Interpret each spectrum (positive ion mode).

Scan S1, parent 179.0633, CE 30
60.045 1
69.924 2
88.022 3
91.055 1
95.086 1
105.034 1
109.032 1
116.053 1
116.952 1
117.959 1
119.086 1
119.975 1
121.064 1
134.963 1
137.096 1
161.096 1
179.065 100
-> Likely inorganic or metal-containing ion. This scan alone may not settle the call. (p = 0.78). Observed at 10.1 min.

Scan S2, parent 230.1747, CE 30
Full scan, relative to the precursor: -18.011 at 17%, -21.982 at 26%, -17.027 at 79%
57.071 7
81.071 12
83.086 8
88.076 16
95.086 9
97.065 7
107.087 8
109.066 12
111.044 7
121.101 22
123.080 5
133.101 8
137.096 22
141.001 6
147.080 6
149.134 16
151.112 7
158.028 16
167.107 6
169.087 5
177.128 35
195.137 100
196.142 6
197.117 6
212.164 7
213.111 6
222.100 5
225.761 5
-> Ion C12H24NO3+, likely [M+NH4]+ of C12H20O3; structure open. (p = 0.96). Observed at 10.0 min.
Peak formulas, by exact mass: 57.071 = C4H9+; 81.071 = C6H9+; 83.086 = C6H11+; 95.086 = C7H11+; 97.065 = C6H9O+; 107.087 = C8H11+; 109.066 = C7H9O+; 111.044 = C6H7O2+; 121.101 = C9H13+; 123.080 = C8H11O+; 133.101 = C10H13+; 137.096 = C9H13O+; 149.134 = C11H17+; 151.112 = C10H15O+; 167.107 = C10H15O2+; 177.128 = C12H17O+; 212.164 = C12H22NO2+

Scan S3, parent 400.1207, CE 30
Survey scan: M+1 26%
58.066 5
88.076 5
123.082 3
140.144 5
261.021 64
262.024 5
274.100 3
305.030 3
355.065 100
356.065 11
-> Losses from the precursor: C2H7N to 355.065. By mass alone: 88.076 C4H10NO+. Observed at 10.0 min.

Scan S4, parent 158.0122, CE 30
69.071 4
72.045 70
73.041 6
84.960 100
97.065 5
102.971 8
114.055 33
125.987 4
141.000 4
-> No annotation. Observed at 10.0 min.

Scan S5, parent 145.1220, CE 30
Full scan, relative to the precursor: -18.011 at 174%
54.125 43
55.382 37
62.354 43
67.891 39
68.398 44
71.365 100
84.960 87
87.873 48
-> Ion C8H17O2+, likely [M+H]+ of C8H16O2; structure open. Some main peaks are unassigned, so the spectrum may be mixed. Observed at 10.0 min.

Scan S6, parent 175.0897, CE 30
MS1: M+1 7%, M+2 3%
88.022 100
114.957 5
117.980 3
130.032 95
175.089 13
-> Ion C7H15N2OS+, likely [M+H]+ of C7H14N2OS; structure open. (p = 0.89). Observed at 10.0 min.
Chance of each structure for C7H14N2OS [M+H]+: N,N-dimethylmorpholine-4-carbothioamide, CN(C)C(=S)N1CCOCC1 (0.37); none of these (0.63)
Peak formulas, by exact mass: 88.022 = C3H6NS+; 130.032 = C5H8NOS+; 175.089 = precursor

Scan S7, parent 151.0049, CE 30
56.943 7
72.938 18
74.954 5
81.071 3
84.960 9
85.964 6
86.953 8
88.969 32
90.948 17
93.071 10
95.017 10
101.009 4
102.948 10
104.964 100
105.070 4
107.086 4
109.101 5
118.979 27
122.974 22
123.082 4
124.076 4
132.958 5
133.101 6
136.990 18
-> Likely inorganic or metal-containing ion. (p = 0.80). Observed at 10.1 min.

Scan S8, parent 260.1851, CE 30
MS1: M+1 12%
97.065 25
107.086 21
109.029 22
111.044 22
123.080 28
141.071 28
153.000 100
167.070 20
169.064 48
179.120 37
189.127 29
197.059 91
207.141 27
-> Best ion formula, uncertain: C13H26NO4+. This scan alone may not settle the call. Some main peaks are unassigned, so the spectrum may be mixed. Observed at 10.0 min.

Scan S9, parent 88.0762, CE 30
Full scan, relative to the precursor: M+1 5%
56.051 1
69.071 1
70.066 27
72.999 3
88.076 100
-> Ion formula C4H10NO+; adduct and structure open. (p = 0.92). Observed at 10.1 min.
Chance of each structure: Diethanolamine, OCCNCCO as [M+H-H2O]+ (0.28); 1,2-dimethylaziridin-2-ol, CN1CC1(C)O as [M+H]+ (0.05); 2-(1-Aziridinyl)ethanol, OCCN1CC1 as [M+H]+ (0.04); none of these (0.63)
Peak formulas, by exact mass: 70.066 = C4H8N+; 88.076 = precursor

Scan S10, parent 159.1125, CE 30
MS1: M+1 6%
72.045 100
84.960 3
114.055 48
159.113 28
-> [M+H]+ of C7H14N2O2; best candidate, uncertain: N,N-dimethylmorpholine-4-carboxamide, CN(C)C(=O)N1CCOCC1. (p = 0.55). Observed at 10.0 min.
Chance of each structure for C7H14N2O2 [M+H]+: N,N-dimethylmorpholine-4-carboxamide, CN(C)C(=O)N1CCOCC1 (0.55); none of these (0.45)
Peak formulas, by exact mass: 72.045 = C3H6NO+; 114.055 = C5H8NO2+; 159.113 = precursor

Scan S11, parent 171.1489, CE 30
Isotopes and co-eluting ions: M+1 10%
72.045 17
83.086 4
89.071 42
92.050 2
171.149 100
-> [M+H]+ of C9H18N2O; best candidate, uncertain: 3-Cyclohexyl-1,1-dimethylurea, CN(C)C(=O)NC1CCCCC1. (p = 0.66). Observed at 10.0 min.
Chance of each structure for C9H18N2O [M+H]+: 3-Cyclohexyl-1,1-dimethylurea, CN(C)C(=O)NC1CCCCC1 (0.66); none of these (0.34)
Peak formulas, by exact mass: 72.045 = C3H6NO+; 83.086 = C6H11+; 89.071 = C3H9N2O+; 171.149 = precursor

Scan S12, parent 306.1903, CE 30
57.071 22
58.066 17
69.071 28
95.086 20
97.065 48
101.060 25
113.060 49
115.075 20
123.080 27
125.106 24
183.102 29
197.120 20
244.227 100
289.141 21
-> Best ion formula, uncertain: C14H28NO6+. This scan alone may not settle the call. (p = 0.81). Observed at 10.1 min.
Peak formulas, by exact mass: 57.071 = C4H9+; 69.071 = C5H9+; 95.086 = C7H11+; 97.065 = C6H9O+; 101.060 = C5H9O2+; 113.060 = C6H9O2+; 115.075 = C6H11O2+; 123.080 = C8H11O+

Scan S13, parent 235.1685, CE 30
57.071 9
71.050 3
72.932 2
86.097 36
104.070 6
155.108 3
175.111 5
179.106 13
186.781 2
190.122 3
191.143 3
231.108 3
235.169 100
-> Losses from the precursor: C4H8 to 179.106. By mass alone: 155.108 C9H15O2+, 86.097 C5H12N+, 71.050 C4H7O+. Possible markers: 86.097 (leucine or isoleucine immonium). Observed at 10.0 min.

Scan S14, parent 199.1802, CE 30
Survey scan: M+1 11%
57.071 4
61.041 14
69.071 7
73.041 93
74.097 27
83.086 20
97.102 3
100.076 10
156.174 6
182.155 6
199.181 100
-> Ion C11H23N2O+, likely [M+H]+ of C11H22N2O; structure open. (p = 0.90). Observed at 9.9 min.
Chance of each structure for C11H22N2O [M+H]+: 3-cyclohexyl-1,1-diethylurea, CCN(CC)C(=O)NC1CCCCC1 (0.10); none of these (0.90)
Peak formulas, by exact mass: 57.071 = C4H9+; 69.071 = C5H9+; 73.041 = C2H5N2O+; 74.097 = C4H12N+; 83.086 = C6H11+; 100.076 = C5H10NO+; 182.155 = C11H20NO+; 199.181 = precursor

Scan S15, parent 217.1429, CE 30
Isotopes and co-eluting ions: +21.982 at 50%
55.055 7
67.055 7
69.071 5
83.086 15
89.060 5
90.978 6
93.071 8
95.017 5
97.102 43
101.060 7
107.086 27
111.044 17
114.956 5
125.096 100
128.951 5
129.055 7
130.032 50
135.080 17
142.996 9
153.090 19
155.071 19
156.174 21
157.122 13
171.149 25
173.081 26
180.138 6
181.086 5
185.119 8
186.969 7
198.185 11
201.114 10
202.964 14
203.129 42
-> [M+H]+ of C11H20O4; a weak lead is 10-Methoxy-10-oxodecanoic acid, COC(=O)CCCCCCCCC(=O)O or something close to it. (p = 0.68). Observed at 10.0 min.
Chance of each structure for C11H20O4 [M+H]+: Dimethyl azelate, COC(=O)CCCCCCCC(=O)OC (0.26); azelaic acid monoethyl ester, CCOC(=O)CCCCCCCC(=O)O (0.04); 10-Methoxy-10-oxodecanoic acid, COC(=O)CCCCCCCCC(=O)O (0.03); none of these (0.67)
Peak formulas, by exact mass: 55.055 = C4H7+; 67.055 = C5H7+; 69.071 = C5H9+; 83.086 = C6H11+; 89.060 = C4H9O2+; 93.071 = C7H9+; 97.102 = C7H13+; 101.060 = C5H9O2+; 107.086 = C8H11+; 111.044 = C6H7O2+; 125.096 = C8H13O+; 129.055 = C6H9O3+; 135.080 = C9H11O+; 155.071 = C8H11O3+; 157.122 = C9H17O2+; 173.081 = C8H13O4+; 185.119 = C10H17O3+; 203.129 = C10H19O4+

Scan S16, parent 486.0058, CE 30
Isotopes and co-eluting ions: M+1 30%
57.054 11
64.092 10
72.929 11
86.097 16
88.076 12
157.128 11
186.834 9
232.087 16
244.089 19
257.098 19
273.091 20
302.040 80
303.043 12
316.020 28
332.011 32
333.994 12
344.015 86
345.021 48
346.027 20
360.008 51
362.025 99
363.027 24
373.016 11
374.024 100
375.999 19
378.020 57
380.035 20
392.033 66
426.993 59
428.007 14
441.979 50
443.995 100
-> By mass alone: 88.076 C4H10NO+, 86.097 C5H12N+. Possible markers: 86.097 (leucine or isoleucine immonium). Observed at 10.0 min.

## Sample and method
Source: Homo sapiens
MS platform: Agilent 6545 QTOF
Run details: material: breast cancer cells; extract: 80% methanol; genotype: KDM2B knockdown (shKDM2B); strain: MDA-MB-231; chromatography: Reversed phase; Agilent InfityLab Poroshell 120 SB-C18 (100 x 2.1mm, 2.7um)
Study: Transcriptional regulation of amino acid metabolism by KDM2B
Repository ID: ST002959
